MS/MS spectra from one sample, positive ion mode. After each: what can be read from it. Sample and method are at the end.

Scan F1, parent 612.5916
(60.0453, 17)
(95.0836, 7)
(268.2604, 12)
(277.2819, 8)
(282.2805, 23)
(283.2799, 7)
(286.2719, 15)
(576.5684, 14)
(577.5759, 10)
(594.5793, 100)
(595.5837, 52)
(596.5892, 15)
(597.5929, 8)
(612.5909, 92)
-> Ion C38H78NO4+, likely [M+H]+ of C38H77NO4; structure open. This scan alone may not settle the call. Elutes at 13.8 min.
Peak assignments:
- 60.0453: C2H6NO+
- 282.2805: C18H36NO+
- 576.5684: C38H74NO2+ (2 H2O lost)
- 594.5793: C38H76NO3+ (H2O lost)
- 612.5909: precursor

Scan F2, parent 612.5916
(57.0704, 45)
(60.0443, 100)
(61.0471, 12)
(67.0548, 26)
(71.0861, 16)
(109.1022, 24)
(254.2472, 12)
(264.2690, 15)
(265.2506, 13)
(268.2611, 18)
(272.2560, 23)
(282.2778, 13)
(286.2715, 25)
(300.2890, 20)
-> Best ion formula, uncertain: C38H78NO4+. Elutes at 14.1 min.
Peak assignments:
- 57.0704: C4H9+
- 67.0548: C5H7+
- 71.0861: C5H11+
- 254.2472: C16H32NO+
- 264.2690: C18H34N+
- 282.2778: C18H36NO+
- 300.2890: C18H38NO2+

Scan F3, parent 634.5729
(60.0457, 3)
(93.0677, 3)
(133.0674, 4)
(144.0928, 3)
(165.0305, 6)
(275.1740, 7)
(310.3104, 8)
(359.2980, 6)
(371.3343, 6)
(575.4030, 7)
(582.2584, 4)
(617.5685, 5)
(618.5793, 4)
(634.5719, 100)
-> Ion formula C38H77NNaO4+; adduct and structure open. Another ion of the same compound would help confirm this. Elutes at 13.9 min.

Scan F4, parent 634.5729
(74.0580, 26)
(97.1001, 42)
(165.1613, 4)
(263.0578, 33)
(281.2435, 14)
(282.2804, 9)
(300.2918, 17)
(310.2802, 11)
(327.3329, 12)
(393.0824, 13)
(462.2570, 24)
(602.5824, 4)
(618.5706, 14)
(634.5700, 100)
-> Ion formula C38H77NNaO4+; adduct and structure open. Another ion of the same compound would help confirm this. Elutes at 13.9 min.

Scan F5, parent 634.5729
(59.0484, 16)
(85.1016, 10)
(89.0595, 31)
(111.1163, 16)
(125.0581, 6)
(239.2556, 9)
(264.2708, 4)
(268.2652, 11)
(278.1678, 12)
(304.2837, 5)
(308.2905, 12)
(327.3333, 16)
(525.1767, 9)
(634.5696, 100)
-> By mass alone: 111.1163 C8H15+, 89.0595 C4H9O2+, 85.1016 C6H13+, 59.0484 C3H7O+. Often a marker: 89.0595 (polyethylene glycol unit); isomers are possible. Elutes at 13.9 min.

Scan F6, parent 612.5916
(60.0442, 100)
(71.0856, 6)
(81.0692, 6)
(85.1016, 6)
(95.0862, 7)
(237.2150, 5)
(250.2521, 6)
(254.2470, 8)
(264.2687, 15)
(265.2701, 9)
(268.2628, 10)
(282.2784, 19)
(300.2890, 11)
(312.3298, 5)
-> Ion C38H78NO4+, likely [M+H]+ of C38H77NO4; structure open. Likely class: Sphingolipids. Elutes at 13.8 min.
Peak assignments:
- 60.0442: C2H6NO+
- 71.0856: C5H11+
- 81.0692: C6H9+
- 85.1016: C6H13+
- 95.0862: C7H11+
- 250.2521: C17H32N+
- 254.2470: C16H32NO+
- 264.2687: C18H34N+
- 268.2628: C17H34NO+
- 282.2784: C18H36NO+
- 300.2890: C18H38NO2+

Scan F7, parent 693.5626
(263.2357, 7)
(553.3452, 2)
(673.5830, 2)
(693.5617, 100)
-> Best ion formula, uncertain: C46H77O2S+. Elutes at 14.0 min.
Peak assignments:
- 263.2357: C18H31O+
- 693.5617: precursor

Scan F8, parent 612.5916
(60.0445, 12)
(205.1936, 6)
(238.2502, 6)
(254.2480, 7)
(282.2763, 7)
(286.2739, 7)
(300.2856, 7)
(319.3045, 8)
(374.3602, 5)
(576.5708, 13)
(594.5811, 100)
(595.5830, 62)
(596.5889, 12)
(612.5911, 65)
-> Ion C38H78NO4+, likely [M+H]+ of C38H77NO4; structure open. This scan alone may not settle the call. Elutes at 14.0 min.
Structure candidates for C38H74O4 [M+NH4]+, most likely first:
- 0.09 Glycol distearate, CCCCCCCCCCCCCCCCCC(=O)OCCOC(=O)CCCCCCCCCCCCCCCCC
- 0.91 none of these
Peak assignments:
- 60.0445: C2H6NO+
- 254.2480: C16H32NO+
- 286.2739: C17H36NO2+
- 576.5708: C38H74NO2+ (2 H2O lost)
- 594.5811: C38H76NO3+ (H2O lost)
- 612.5911: precursor

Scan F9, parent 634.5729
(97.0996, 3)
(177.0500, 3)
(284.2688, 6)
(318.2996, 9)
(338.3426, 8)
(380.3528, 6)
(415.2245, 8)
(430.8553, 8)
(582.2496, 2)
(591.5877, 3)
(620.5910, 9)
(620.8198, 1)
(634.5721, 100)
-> Ion formula C38H77NNaO4+; adduct and structure open. Another ion of the same compound would help confirm this. Elutes at 13.9 min.

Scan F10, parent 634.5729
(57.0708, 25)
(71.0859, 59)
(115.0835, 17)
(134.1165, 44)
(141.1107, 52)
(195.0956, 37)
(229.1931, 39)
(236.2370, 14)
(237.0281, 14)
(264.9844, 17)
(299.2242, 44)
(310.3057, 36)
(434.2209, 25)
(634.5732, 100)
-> Ion formula C38H77NNaO4+; adduct and structure open. Another ion of the same compound would help confirm this. Elutes at 14.0 min.

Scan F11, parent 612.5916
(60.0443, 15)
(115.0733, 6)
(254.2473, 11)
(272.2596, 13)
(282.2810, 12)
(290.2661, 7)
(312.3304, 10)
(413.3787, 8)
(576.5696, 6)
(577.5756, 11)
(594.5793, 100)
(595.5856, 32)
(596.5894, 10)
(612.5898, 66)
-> Ion C38H78NO4+, likely [M+H]+ of C38H77NO4; structure open. This scan alone may not settle the call. Elutes at 14.1 min.
Structure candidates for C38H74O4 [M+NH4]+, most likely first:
- 0.09 Glycol distearate, CCCCCCCCCCCCCCCCCC(=O)OCCOC(=O)CCCCCCCCCCCCCCCCC
- 0.91 none of these
Peak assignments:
- 60.0443: C2H6NO+
- 254.2473: C16H32NO+
- 272.2596: C16H34NO2+
- 576.5696: C38H74NO2+ (2 H2O lost)
- 594.5793: C38H76NO3+ (H2O lost)
- 612.5898: precursor

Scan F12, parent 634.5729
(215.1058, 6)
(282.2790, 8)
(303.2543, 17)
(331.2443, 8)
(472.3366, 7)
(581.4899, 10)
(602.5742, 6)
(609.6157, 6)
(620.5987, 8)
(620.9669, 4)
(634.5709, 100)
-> Ion formula C38H77NNaO4+; adduct and structure open. Another ion of the same compound would help confirm this. Elutes at 13.8 min.

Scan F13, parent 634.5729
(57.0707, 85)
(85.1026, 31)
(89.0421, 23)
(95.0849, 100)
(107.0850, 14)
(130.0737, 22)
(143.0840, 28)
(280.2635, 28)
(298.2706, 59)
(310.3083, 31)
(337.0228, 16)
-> Likely the lipid Cer 38:0;O3 (C38H77NO4, [M+Na]+). Another ion of the same compound would help confirm this. Elutes at 13.8 min.
Peak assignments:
- 57.0707: C4H9+
- 95.0849: C7H11+
- 107.0850: C8H11+
- 280.2635: C18H34NO+

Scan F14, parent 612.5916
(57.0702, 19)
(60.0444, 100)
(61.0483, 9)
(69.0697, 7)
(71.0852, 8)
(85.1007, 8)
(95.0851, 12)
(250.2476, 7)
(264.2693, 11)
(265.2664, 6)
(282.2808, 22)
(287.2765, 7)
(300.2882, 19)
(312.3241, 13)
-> Likely the lipid Cer 38:0;O3 (C38H77NO4, [M+H]+). Elutes at 13.8 min.
Peak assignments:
- 57.0702: C4H9+
- 60.0444: C2H6NO+
- 69.0697: C5H9+
- 71.0852: C5H11+
- 85.1007: C6H13+
- 95.0851: C7H11+
- 264.2693: C18H34N+
- 300.2882: C18H38NO2+

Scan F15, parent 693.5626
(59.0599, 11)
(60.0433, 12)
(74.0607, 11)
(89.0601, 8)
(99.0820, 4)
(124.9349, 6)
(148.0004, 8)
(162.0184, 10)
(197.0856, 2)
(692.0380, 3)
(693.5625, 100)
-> By mass alone: 89.0601 C4H9O2+, 74.0607 C3H8NO+, 59.0599 C2H7N2+. Often a marker: 89.0601 (polyethylene glycol unit); isomers are possible. Elutes at 14.0 min.

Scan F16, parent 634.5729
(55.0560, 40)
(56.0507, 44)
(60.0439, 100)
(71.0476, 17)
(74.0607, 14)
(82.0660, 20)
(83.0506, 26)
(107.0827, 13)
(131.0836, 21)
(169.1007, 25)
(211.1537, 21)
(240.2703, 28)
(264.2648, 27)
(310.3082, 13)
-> Tentatively the lipid Cer 38:0;O3 (C38H77NO4, [M+Na]+). Another ion of the same compound would help confirm this. Elutes at 13.9 min.
Peak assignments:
- 60.0439: C2H6NO+
- 74.0607: C3H8NO+
- 82.0660: C5H8N+
- 264.2648: C16H35NNa+

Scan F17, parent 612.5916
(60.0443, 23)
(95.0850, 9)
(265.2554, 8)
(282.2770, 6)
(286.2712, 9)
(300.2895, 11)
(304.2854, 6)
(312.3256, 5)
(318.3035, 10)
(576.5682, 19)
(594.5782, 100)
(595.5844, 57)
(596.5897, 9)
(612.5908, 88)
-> Ion C38H78NO4+, likely [M+H]+ of C38H77NO4; structure open. This scan alone may not settle the call. Elutes at 13.8 min.
Peak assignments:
- 60.0443: C2H6NO+
- 95.0850: C7H11+
- 300.2895: C18H38NO2+
- 304.2854: C17H38NO3+
- 312.3256: C20H42NO+
- 576.5682: C38H74NO2+ (2 H2O lost)
- 594.5782: C38H76NO3+ (H2O lost)
- 612.5908: precursor

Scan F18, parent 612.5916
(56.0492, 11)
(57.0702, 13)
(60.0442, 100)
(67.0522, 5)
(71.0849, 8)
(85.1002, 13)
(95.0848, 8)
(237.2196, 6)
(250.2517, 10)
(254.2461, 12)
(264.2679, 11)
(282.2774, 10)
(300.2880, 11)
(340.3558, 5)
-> Ion C38H78NO4+, likely [M+H]+ of C38H77NO4; structure open. Elutes at 14.0 min.
Peak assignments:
- 56.0492: C3H6N+
- 57.0702: C4H9+
- 60.0442: C2H6NO+
- 71.0849: C5H11+
- 85.1002: C6H13+
- 95.0848: C7H11+
- 250.2517: C17H32N+
- 264.2679: C18H34N+
- 282.2774: C18H36NO+
- 300.2880: C18H38NO2+
- 340.3558: C22H46NO+

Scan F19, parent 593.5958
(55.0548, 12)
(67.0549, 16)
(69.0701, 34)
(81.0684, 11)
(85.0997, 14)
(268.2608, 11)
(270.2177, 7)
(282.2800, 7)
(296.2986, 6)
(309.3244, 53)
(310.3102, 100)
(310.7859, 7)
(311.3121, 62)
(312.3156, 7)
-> Best ion formula, uncertain: C38H77N2O2+. This scan alone may not settle the call. Elutes at 14.1 min.
Peak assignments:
- 55.0548: C4H7+
- 67.0549: C5H7+
- 69.0701: C5H9+
- 282.2800: C18H36NO+
- 310.3102: C20H40NO+

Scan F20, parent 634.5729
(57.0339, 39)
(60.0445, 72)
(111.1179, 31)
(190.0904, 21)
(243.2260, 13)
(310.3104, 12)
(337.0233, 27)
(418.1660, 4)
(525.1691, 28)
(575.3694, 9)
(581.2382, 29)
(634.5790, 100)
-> By mass alone: 60.0445 C2H6NO+, 57.0339 C3H5O+. Elutes at 13.9 min.

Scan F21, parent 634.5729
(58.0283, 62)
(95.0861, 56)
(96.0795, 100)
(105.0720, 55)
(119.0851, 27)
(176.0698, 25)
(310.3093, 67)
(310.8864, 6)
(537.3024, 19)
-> Ion formula C38H77NNaO4+; adduct and structure open. Another ion of the same compound would help confirm this. Elutes at 13.9 min.
Peak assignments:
- 58.0283: C2H4NO+
- 95.0861: C7H11+
- 119.0851: C9H11+
- 310.3093: C20H40NO+

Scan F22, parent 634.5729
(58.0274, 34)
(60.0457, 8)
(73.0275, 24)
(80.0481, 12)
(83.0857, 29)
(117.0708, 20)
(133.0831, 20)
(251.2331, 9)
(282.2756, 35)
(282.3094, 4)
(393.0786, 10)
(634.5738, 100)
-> Ion formula C38H77NNaO4+; adduct and structure open. Another ion of the same compound would help confirm this. Elutes at 13.8 min.

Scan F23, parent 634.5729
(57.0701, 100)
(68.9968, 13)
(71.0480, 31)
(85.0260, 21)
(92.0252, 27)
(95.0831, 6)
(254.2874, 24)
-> Likely the lipid Cer 38:0;O3 (C38H77NO4, [M+Na]+). Another ion of the same compound would help confirm this. Elutes at 14.0 min.
Peak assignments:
- 57.0701: C4H9+
- 68.9968: C3HO2+
- 85.0260: C2H6NaO2+
- 92.0252: C6H4O+•

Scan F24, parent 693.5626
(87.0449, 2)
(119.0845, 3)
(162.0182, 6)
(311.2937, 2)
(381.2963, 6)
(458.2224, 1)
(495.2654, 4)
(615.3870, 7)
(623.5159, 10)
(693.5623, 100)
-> By mass alone: 119.0845 C9H11+, 87.0449 C4H7O2+. Elutes at 14.0 min.

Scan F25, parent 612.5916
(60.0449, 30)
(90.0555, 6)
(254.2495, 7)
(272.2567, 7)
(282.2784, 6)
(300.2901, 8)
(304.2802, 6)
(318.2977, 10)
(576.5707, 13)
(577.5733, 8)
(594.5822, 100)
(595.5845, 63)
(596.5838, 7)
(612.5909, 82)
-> Tentatively the lipid Cer 38:0;O3 (C38H77NO4, [M+H]+). Elutes at 13.9 min.
Peak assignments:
- 60.0449: C2H6NO+
- 90.0555: C3H8NO2+
- 272.2567: C16H34NO2+
- 282.2784: C18H36NO+
- 300.2901: C18H38NO2+
- 576.5707: C38H74NO2+ (2 H2O lost)
- 594.5822: C38H76NO3+ (H2O lost)
- 612.5909: precursor

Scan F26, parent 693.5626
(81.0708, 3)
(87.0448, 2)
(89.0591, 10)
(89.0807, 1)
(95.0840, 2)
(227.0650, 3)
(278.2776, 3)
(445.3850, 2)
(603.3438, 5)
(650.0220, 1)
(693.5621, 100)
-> By mass alone: 89.0591 C4H9O2+, 87.0448 C4H7O2+. Often a marker: 89.0591 (polyethylene glycol unit); isomers are possible. Elutes at 14.0 min.

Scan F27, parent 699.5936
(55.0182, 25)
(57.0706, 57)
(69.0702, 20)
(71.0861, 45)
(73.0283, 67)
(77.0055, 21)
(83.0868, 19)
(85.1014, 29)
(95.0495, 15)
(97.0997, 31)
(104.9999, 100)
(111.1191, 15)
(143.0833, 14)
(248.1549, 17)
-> Ion C42H83O5S+, likely [M+H]+ of C42H82O5S; structure open. Elutes at 14.1 min.
Structure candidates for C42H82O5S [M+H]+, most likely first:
- 0.30 octadecyl 3-(3-octadecoxy-3-oxopropyl)sulfinylpropanoate, CCCCCCCCCCCCCCCCCCOC(=O)CCS(=O)CCC(=O)OCCCCCCCCCCCCCCCCCC
- 0.03 CC(C)CCCCCCCCCCCCCCCOC(=O)CC[S+]([O-])CCC(=O)OCCCCCCCCCCCCCCCC(C)C (in silico)
- 0.67 none of these
Peak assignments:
- 55.0182: C3H3O+
- 57.0706: C4H9+
- 69.0702: C5H9+
- 71.0861: C5H11+
- 73.0283: C3H5O2+
- 77.0055: C2H5OS+
- 85.1014: C6H13+
- 95.0495: C6H7O+
- 104.9999: C3H5O2S+

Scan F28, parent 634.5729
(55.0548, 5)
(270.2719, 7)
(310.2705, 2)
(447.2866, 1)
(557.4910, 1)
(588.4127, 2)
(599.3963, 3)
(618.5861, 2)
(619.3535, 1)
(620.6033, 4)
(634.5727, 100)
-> Ion formula C38H77NNaO4+; adduct and structure open. Another ion of the same compound would help confirm this. Elutes at 13.9 min.

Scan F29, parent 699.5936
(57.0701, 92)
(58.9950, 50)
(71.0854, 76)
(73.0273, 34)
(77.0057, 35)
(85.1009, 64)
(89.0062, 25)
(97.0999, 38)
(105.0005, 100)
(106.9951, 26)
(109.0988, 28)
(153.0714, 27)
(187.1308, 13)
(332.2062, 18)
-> Ion C42H83O5S+, likely [M+H]+ of C42H82O5S; structure open. Likely class: Carboxylic acids and derivatives. Elutes at 14.1 min.
Structure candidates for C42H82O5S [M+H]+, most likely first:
- 0.30 octadecyl 3-(3-octadecoxy-3-oxopropyl)sulfinylpropanoate, CCCCCCCCCCCCCCCCCCOC(=O)CCS(=O)CCC(=O)OCCCCCCCCCCCCCCCCCC
- 0.03 CC(C)CCCCCCCCCCCCCCCOC(=O)CC[S+]([O-])CCC(=O)OCCCCCCCCCCCCCCCC(C)C (in silico)
- 0.67 none of these
Peak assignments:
- 57.0701: C4H9+
- 58.9950: C2H3S+
- 71.0854: C5H11+
- 77.0057: C2H5OS+
- 85.1009: C6H13+
- 89.0062: C3H5OS+
- 105.0005: C3H5O2S+

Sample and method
Species: Tunicata
Acquired on: 6545 Q-TOF LC/MS
Study design: Tunicates (mainly Didemnum and Lissoclinum) were collected in 2018 and extracted for LC-MS/MS natural product profiling. The runs are specimen extracts, fractions and blanks.
Preparation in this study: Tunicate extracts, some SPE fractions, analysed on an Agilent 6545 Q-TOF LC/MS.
Material: tunicate
Method: Agilent 6545 Q-TOF LC/MS
Dataset: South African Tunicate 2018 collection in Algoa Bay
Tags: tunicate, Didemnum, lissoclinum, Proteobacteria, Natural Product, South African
